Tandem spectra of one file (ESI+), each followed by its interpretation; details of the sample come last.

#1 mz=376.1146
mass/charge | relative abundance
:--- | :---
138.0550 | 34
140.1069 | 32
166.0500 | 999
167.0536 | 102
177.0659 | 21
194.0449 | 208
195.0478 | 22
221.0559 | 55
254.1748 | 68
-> Formula candidates: C17H18N3O7+ 0.85. The first would be C17H17N3O7 as [M+H]+. Under C17H18N3O7+: fragments: 221.0559 C10H9N2O4+, 194.0449 C9H8NO4+, 166.0500 C8H8NO3+. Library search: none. tR 226 s.

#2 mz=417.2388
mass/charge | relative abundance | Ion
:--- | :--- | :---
81.0708 | 26 | C6H9+
85.0295 | 9 | 
90.9776 | 32 | 
93.0710 | 26 | 
95.0863 | 8 | 
97.0655 | 10 | 
105.0706 | 21 | C8H9+
107.0866 | 12 | C8H11+
121.1023 | 13 | 
135.1185 | 23 | 
139.0405 | 11 | 
149.1348 | 58 | 
157.0153 | 10 | 
159.1185 | 25 | 
162.0574 | 8 | 
166.0514 | 15 | 
177.1293 | 9 | 
195.1381 | 86 | C12H19O2+
227.1683 | 26 | 
234.1158 | 10 | 
260.1875 | 12 | 
279.2065 | 305 | C16H27N2O2+ (C7H6O3 lost)
280.2097 | 71 | 
282.9077 | 9 | 
287.1301 | 12 | 
305.1411 | 21 | 
315.1267 | 27 | 
316.9045 | 8 | 
333.0952 | 13 | 
333.1325 | 123 | 
350.8963 | 10 | 
351.1508 | 37 | 
365.1656 | 25 | 
374.2327 | 10 | 
383.1754 | 12 | 
417.2376 | 999 | precursor
-> Best ion formula, uncertain: C23H33N2O5+. Estimated probability 0.58. tR 227 s.
Ranked candidates for C23H32N2O5 [M+H]+: 29% CC1CCCCC12NC(=O)N(CC(=O)OCC(=O)C13CC4CC(CC(C4)C1)C3)C2=O | 3% CCOC(=O)c1[nH]c(C)c(C(=O)OCC(=O)NCC23CC4CC(CC(C4)C2)C3)c1C | 3% CCOC(=O)C(C(=O)OCC)C(=O)c1cnn(CC23CC4CC(CC(C4)C2)C3)c1C | 65% none of these

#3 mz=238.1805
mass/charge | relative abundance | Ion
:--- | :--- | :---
79.0544 | 49 | C6H7+ (C8H17NO2 lost)
81.0701 | 64 | C6H9+ (C8H15NO2 lost)
83.0501 | 29 | C5H7O+ (C9H17NO lost)
83.0857 | 80 | C6H11+ (C8H13NO2 lost)
85.0650 | 87 | C5H9O+ (C9H15NO lost)
91.0542 | 42 | C7H7+ (C7H17NO2 lost)
93.0700 | 78 | C7H9+ (C7H15NO2 lost)
95.0855 | 73 | C7H11+ (C7H13NO2 lost)
105.0335 | 127 | C7H5O+ (C7H19NO lost)
105.0710 | 48 | 
108.0820 | 31 | 
109.1010 | 41 | C8H13+ (C6H11NO2 lost)
119.0856 | 38 | C9H11+ (C5H13NO2 lost)
121.1013 | 56 | 
122.0601 | 173 | C7H8NO+ (C7H16O lost)
123.0819 | 28 | 
133.1029 | 36 | 
135.1186 | 34 | 
136.0759 | 51 | C8H10NO+ (C6H14O lost)
137.1327 | 42 | C10H17+ (C4H7NO2 lost)
147.1168 | 46 | C11H15+ (C3H9NO2 lost)
161.1325 | 115 | C12H17+ (C2H7NO2 lost)
163.0754 | 125 | 
169.1248 | 46 | 
171.1188 | 35 | 
178.1592 | 339 | C12H20N+ (C2H4O2 lost)
179.1455 | 140 | 
179.1648 | 43 | 
180.0655 | 80 | 
197.1534 | 43 | C12H21O2+ (C2H3N lost)
206.1572 | 167 | 
207.1606 | 31 | 
210.1854 | 263 | C13H24NO+ (CO lost)
211.1892 | 43 | 
217.0315 | 79 | 
238.1802 | 999 | precursor
-> Likely formula C14H23NO2 ([M+H]+, ion C14H24NO2+). Estimated probability 0.77. tR 227 s.

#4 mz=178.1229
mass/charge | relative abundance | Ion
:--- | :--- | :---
79.0544 | 72 | C6H7+ (C5H9NO lost)
81.0701 | 432 | C6H9+ (C5H7NO lost)
83.0494 | 32 | 
83.0857 | 23 | 
85.0649 | 37 | 
91.0543 | 231 | C7H7+ (C4H9NO lost)
93.0700 | 159 | C7H9+ (C4H7NO lost)
95.0492 | 36 | 
95.0856 | 466 | C7H11+ (C4H5NO lost)
97.0649 | 80 | C6H9O+ (C5H7N lost)
97.9914 | 87 | 
99.0805 | 61 | C6H11O+ (C5H5N lost)
105.0699 | 190 | C8H9+ (C3H7NO lost)
107.0856 | 105 | C8H11+ (C3H5NO lost)
109.0648 | 24 | 
109.1012 | 32 | 
111.0805 | 34 | 
116.0019 | 58 | 
119.0492 | 405 | C8H7O+ (C3H9N lost)
119.0856 | 349 | C9H11+ (C2H5NO lost)
120.0525 | 39 | 
121.1012 | 133 | 
122.0601 | 31 | 
123.0804 | 44 | C8H11O+ (C3H5N lost)
133.1012 | 255 | C10H13+ (CH3NO lost)
135.0314 | 24 | 
135.1168 | 274 | C10H15+ (HNCO lost)
137.1326 | 24 | 
150.0551 | 272 | 
151.0586 | 34 | 
161.1326 | 999 | 
162.1359 | 49 | 
178.1227 | 823 | precursor
-> The ion is C11H16NO+. Estimated probability 0.99. tR 227 s.

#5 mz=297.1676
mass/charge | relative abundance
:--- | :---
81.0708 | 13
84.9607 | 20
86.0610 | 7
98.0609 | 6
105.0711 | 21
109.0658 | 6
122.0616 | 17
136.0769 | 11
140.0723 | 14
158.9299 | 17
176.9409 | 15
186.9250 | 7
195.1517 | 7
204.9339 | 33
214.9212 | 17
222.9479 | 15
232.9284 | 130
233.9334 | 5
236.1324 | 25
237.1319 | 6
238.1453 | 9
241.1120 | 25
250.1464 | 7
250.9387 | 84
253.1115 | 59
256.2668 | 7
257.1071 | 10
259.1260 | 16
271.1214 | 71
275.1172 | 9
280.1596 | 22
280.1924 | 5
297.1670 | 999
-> Likely inorganic or metal-containing ion. A better scan would help confirm this. Estimated probability 0.78. tR 227 s.

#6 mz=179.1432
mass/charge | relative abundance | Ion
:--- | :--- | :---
79.0545 | 67 | C6H7+ (C6H12O lost)
81.0701 | 357 | C6H9+ (C6H10O lost)
82.0734 | 28 | 
83.0494 | 36 | C5H7O+ (C7H12 lost)
91.0544 | 162 | C7H7+ (C5H12O lost)
93.0700 | 151 | C7H9+ (C5H10O lost)
95.0856 | 381 | C7H11+ (C5H8O lost)
96.0890 | 33 | 
97.0649 | 65 | C6H9O+ (C6H10 lost)
97.9915 | 198 | 
99.0805 | 45 | C6H11O+ (C6H8 lost)
105.0701 | 151 | C8H9+ (C4H10O lost)
107.0856 | 110 | C8H11+ (C4H8O lost)
109.0651 | 27 | 
111.0804 | 29 | 
111.9685 | 42 | 
116.0020 | 162 | 
119.0493 | 170 | 
119.0857 | 294 | C9H11+ (C3H8O lost)
120.0525 | 48 | 
120.0890 | 34 | 
121.0650 | 41 | C8H9O+ (C4H10 lost)
121.1013 | 122 | 
123.0805 | 43 | C8H11O+ (C4H8 lost)
133.1013 | 217 | C10H13+ (C2H6O lost)
134.1049 | 28 | 
135.1169 | 249 | C10H15+ (C2H4O lost)
136.1204 | 28 | 
140.0467 | 30 | 
140.0685 | 68 | 
150.0550 | 33 | 
151.0588 | 37 | 
161.1327 | 843 | C12H17+ (H2O lost)
162.1361 | 143 | 
163.1118 | 28 | 
179.1429 | 999 | precursor
-> Likely formula C12H18O ([M+H]+, ion C12H19O+). Estimated probability 0.83. tR 228 s.

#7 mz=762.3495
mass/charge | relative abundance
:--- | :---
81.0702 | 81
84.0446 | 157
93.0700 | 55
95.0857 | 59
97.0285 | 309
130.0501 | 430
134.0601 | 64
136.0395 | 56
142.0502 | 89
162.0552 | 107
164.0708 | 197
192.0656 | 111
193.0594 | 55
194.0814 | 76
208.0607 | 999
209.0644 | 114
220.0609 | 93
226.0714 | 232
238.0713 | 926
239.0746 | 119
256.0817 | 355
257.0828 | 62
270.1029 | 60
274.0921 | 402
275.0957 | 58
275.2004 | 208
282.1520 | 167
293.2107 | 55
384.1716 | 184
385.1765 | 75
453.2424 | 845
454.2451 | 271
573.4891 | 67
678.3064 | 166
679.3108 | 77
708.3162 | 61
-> Fragments with one fitting formula: 142.0502 C6H8NO3+, 130.0501 C5H8NO3+, 97.0285 C5H5O2+, 95.0857 C7H11+, 93.0700 C7H9+, 84.0446 C4H6NO+, 81.0702 C6H9+. Possible markers: 84.0446 (glutamate or glutamine fragment). No formula scored well. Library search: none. tR 229 s.

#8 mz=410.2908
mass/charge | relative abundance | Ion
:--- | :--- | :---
81.0702 | 24 | 
93.0704 | 29 | 
95.0860 | 25 | 
105.0706 | 41 | C8H9+
121.0649 | 112 | C8H9O+
168.1022 | 69 | C9H14NO2+
180.1389 | 47 | C11H18NO+
226.1827 | 27 | 
236.1666 | 27 | 
254.1752 | 999 | C14H24NO3+ (C9H16O2 lost)
255.1789 | 188 | 
272.2012 | 44 | 
290.2117 | 105 | C18H28NO2+ (C5H12O3 lost)
325.1919 | 27 | 
361.0270 | 39 | 
394.2600 | 67 | C22H36NO5+ (CH4 lost)
410.2924 | 882 | precursor
-> Best ion formula, uncertain: C23H40NO5+. A better scan would help confirm this. Estimated probability 0.70. tR 229 s.

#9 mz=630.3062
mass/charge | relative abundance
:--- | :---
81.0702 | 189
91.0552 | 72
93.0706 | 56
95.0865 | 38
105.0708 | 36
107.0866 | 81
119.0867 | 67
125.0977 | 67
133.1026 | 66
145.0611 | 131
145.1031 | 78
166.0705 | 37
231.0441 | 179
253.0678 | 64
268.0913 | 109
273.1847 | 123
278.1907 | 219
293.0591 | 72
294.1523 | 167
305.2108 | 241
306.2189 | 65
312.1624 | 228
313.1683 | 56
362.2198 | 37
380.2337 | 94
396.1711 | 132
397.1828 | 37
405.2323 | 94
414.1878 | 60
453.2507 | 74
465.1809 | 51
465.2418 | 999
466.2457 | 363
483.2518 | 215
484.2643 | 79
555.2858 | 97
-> Fragments with one fitting formula: 145.0611 C5H9N2O3+, 93.0706 C7H9+, 81.0702 C6H9+. No formula scored well. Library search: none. tR 229 s.

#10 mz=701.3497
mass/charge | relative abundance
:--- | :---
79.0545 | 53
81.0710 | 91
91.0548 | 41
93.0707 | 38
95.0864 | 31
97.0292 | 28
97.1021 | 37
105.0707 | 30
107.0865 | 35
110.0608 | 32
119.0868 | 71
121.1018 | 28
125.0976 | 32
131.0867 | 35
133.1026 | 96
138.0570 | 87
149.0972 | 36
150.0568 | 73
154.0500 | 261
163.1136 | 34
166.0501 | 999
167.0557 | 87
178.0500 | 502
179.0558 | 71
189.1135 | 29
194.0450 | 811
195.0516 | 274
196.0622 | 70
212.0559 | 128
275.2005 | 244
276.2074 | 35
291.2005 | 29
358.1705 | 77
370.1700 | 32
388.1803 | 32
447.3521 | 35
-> Fragments with one fitting formula: 154.0500 C7H8NO3+, 79.0545 C6H7+. Formula candidates: C40H47F2N4O5+ 0.42. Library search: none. tR 230 s.

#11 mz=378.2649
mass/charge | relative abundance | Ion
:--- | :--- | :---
140.1072 | 999 | C8H14NO+
141.1108 | 110 | 
254.1796 | 46 | 
378.2641 | 631 | precursor
-> Best ion formula, uncertain: C22H36NO4+. A better scan would help confirm this. Estimated probability 0.71. tR 230 s.

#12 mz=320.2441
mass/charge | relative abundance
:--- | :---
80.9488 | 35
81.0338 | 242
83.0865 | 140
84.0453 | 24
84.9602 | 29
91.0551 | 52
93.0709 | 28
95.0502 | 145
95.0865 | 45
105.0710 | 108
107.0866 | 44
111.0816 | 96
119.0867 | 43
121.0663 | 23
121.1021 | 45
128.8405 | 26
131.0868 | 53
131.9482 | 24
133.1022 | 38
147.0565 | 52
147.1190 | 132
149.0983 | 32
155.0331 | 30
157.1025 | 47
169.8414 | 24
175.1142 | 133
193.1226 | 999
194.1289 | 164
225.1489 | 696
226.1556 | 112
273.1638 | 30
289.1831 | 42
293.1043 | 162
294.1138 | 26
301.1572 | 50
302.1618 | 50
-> Fragments with one fitting formula: 91.0551 C7H7+, 81.0338 C5H5O+. Formula candidates: C16H34NO5+ 0.11. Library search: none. tR 230 s.

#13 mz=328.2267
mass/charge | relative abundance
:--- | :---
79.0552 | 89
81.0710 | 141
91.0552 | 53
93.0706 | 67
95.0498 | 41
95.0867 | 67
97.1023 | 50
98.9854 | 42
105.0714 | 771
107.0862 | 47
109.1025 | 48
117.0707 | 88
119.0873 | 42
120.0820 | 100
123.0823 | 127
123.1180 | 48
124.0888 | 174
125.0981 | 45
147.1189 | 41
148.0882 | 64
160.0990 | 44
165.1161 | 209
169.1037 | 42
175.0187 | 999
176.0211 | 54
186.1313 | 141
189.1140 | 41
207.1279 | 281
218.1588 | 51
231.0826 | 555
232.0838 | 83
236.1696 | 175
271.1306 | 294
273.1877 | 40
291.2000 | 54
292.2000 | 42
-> Fragments with one fitting formula: 117.0707 C9H9+, 93.0706 C7H9+. No formula scored well. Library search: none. tR 231 s.

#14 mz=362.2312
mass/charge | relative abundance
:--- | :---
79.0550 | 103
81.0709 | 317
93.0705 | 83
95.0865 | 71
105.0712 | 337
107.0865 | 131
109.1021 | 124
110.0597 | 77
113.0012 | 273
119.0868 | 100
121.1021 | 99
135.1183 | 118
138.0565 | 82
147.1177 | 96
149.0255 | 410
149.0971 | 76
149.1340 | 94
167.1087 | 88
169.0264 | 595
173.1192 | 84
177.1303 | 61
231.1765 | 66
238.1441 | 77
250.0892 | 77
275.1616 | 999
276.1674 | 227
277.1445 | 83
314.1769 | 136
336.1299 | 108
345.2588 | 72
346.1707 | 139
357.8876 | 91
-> Fragments with one fitting formula: 147.1177 C11H15+, 109.1021 C8H13+, 95.0865 C7H11+, 93.0705 C7H9+, 79.0550 C6H7+. No formula scored well. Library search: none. tR 231 s.

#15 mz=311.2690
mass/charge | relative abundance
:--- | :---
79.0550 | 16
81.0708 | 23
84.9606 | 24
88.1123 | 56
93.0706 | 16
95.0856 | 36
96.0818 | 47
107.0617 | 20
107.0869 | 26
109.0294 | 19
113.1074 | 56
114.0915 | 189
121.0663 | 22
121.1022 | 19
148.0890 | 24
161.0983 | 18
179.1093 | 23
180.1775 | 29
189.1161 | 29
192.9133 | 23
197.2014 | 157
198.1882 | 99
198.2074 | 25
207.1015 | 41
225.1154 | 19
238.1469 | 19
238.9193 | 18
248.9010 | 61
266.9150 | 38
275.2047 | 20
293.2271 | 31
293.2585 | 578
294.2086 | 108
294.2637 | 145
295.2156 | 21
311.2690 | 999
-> Neutral losses: H2O to 293.2585. Formula candidates: C18H35N2O2+ 0.89. The first would be C18H34N2O2 as [M+H]+. Under C18H35N2O2+: assigned ions: 293.2585 C18H33N2O+, 197.2014 C12H25N2+, 114.0915 C6H12NO+, 113.1074 C6H13N2+, 96.0818 C6H10N+, 95.0856 C7H11+, 88.1123 C5H14N+. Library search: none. tR 231 s.

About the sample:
Species: Zea mays
Acquired on: Q-Exactive
Study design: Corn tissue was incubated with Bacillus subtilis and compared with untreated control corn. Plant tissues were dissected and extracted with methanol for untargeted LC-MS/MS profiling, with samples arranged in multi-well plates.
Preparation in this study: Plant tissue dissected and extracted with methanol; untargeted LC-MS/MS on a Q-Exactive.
Material: corn plant tissue
Treatment: untreated control
Extract: methanol
Project: Corn-Bacillus Interaction V
Keywords: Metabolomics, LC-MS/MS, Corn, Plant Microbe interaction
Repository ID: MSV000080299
